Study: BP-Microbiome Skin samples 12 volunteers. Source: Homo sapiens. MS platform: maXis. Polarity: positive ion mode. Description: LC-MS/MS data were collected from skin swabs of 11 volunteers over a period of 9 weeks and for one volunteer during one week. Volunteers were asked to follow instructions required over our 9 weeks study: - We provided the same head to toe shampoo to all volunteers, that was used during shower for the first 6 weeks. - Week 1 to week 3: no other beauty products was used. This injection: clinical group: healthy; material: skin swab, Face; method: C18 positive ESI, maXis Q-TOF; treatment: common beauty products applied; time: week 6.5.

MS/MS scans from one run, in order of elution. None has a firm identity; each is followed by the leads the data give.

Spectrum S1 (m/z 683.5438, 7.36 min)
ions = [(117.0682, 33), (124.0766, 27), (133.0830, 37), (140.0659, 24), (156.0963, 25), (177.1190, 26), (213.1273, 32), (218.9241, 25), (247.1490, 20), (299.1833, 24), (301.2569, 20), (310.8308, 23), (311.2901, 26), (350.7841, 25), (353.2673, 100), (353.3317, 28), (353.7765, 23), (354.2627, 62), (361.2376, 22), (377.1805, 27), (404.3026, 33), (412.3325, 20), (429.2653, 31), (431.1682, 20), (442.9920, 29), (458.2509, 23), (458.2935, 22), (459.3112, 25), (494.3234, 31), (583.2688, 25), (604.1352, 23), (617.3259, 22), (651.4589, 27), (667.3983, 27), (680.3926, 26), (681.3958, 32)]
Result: Ion formula probably C38H76NaO8+. This ion alone may not settle the call. Much of the strong signal is not assigned to this ion.

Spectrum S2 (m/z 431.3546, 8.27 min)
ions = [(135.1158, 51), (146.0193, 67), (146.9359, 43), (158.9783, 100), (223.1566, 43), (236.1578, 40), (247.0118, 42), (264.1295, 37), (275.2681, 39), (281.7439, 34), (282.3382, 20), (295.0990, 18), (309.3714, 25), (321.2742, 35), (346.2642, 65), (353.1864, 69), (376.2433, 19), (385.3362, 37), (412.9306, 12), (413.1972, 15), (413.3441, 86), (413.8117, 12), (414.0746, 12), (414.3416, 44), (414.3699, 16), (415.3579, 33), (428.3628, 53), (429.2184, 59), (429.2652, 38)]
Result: Ion formula C28H47O3+; adduct and structure open. A better scan would help confirm this. Much of the strong signal is not assigned to this ion.

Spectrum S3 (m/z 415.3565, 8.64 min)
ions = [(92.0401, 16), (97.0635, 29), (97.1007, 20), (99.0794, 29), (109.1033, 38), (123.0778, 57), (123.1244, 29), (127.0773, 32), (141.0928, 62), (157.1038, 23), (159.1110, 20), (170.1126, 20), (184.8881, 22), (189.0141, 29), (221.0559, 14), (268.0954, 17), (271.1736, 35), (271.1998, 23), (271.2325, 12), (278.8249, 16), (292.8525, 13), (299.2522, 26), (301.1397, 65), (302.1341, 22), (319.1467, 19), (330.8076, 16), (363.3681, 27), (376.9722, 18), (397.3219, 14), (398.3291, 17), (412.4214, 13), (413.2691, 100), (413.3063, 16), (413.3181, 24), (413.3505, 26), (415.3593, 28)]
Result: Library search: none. No confident formula. Losses from the precursor: NH3 to 398.3291. Low-mass fragments fit 97.1007 C7H13+.
